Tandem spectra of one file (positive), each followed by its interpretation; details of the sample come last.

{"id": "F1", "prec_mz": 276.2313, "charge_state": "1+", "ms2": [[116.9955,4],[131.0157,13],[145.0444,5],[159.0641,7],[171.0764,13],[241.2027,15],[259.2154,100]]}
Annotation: Composition C18H30NO+; not identified further. This scan alone may not settle the call. Much of the strong signal is not assigned to this ion. RT 16.8 min.

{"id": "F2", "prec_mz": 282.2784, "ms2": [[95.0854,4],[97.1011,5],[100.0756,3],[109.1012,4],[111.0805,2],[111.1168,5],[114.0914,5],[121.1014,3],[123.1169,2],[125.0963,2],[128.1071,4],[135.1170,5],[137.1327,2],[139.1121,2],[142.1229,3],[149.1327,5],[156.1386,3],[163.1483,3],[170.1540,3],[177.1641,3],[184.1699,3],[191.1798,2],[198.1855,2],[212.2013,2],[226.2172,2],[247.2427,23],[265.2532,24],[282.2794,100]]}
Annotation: A weak lead: FA 18:1 amide, C18H35NO, [M+H]+. RT 16.8 min.
Fragment ions: 95.0854 C7H11+ | 97.1011 C7H13+ | 100.0756 C5H10NO+ | 109.1012 C8H13+ | 111.0805 C7H11O+ | 111.1168 C8H15+ | 114.0914 C6H12NO+ | 121.1014 C9H13+ | 123.1169 C9H15+ | 125.0963 C8H13O+ | 128.1071 C7H14NO+ | 135.1170 C10H15+ | 137.1327 C10H17+ | 139.1121 C9H15O+ | 142.1229 C8H16NO+ | 149.1327 C11H17+ | 156.1386 C9H18NO+ | 170.1540 C10H20NO+ | 184.1699 C11H22NO+ (loss of C7H14) | 198.1855 C12H24NO+ (loss of C6H12) | 212.2013 C13H26NO+ (loss of C5H10) | 226.2172 C14H28NO+ (loss of C4H8) | 247.2427 C18H31+ (loss of H2O + NH3) | 265.2532 C18H33O+ (loss of NH3) | 282.2794 precursor

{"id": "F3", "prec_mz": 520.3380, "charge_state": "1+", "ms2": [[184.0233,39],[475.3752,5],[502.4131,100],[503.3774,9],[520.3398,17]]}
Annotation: Ion formula probably C26H51NO7P+. Much of the strong signal is not assigned to this ion. RT 17.0 min.

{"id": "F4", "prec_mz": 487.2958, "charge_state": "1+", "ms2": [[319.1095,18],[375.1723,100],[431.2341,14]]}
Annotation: [M+H]+ of C29H43O4P; best candidate, uncertain: CC(C)(C)c1cc2c(c(C(C)(C)C)c1)OP(=O)(O)Oc1c(cc(C(C)(C)C)cc1C(C)(C)C)C2. RT 17.0 min.
Fragment ions: 319.1095 C17H20O4P+ | 375.1723 C21H28O4P+ | 431.2341 C25H36O4P+ (loss of C4H8)
Structure candidates for C29H43O4P [M+H]+, most likely first: CC(C)(C)c1cc2c(c(C(C)(C)C)c1)OP(=O)(O)Oc1c(cc(C(C)(C)C)cc1C(C)(C)C)C2: 0.53 | CC(C)(C)c1ccc2c(C(C)(C)C)c1Cc1c(C(C)(C)C)ccc(c1C(C)(C)C)OP(=O)(O)O2: 0.04 | COP1(=O)Oc2c(cc(C(C)(C)C)cc2C(C)(C)C)-c2cc(C(C)(C)C)cc(C(C)(C)C)c2O1: 0.04 | CC(C)(C)c1cc2c(c(C(C)(C)C)c1)Cc1c(cc(C(C)(C)C)cc1C(C)(C)C)OP(=O)(O)O2: 0.04 | something else: 0.35

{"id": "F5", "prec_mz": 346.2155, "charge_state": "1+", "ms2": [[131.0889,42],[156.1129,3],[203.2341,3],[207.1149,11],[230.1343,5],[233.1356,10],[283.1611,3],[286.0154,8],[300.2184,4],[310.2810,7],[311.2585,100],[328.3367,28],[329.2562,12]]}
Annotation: Ion formula probably C24H28NO+. This scan alone may not settle the call. Much of the strong signal is not assigned to this ion. RT 17.1 min.

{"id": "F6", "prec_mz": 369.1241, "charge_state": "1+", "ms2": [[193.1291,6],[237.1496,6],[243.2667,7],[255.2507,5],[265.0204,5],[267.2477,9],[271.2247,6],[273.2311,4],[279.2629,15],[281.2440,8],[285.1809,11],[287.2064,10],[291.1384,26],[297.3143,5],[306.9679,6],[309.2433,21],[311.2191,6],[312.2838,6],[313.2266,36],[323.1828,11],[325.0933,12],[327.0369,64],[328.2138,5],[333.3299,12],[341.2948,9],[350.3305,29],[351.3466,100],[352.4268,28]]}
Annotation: Composition C21H22O4P+; not identified further. This scan alone may not settle the call. RT 17.1 min.

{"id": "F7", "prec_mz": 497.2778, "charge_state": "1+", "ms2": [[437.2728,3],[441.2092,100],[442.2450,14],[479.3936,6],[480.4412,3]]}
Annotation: Ion formula probably C28H43NaO4P+. This ion alone may not settle the call. Much of the strong signal is not assigned to this ion. RT 17.1 min.

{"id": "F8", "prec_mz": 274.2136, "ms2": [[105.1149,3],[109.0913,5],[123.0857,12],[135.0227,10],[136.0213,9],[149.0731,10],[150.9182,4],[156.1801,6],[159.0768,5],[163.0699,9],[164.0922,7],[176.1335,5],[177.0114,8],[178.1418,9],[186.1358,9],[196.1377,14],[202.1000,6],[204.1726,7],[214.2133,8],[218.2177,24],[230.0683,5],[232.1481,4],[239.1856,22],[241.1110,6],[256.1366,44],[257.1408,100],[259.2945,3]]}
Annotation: Ion formula probably C16H29NNaO+. This ion alone may not settle the call. Much of the strong signal is not assigned to this ion. RT 17.2 min.

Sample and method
Organism or sample type: Homo sapiens
Mass spectrometer: LTQ Orbitrap Velos
Preparation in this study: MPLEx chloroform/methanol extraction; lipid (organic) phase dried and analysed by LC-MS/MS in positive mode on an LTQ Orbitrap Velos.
Time: 24 hours
Method: lipidomics, positive mode
Material: Calu-3 2B4 cells
Treatment: mock infection
Title: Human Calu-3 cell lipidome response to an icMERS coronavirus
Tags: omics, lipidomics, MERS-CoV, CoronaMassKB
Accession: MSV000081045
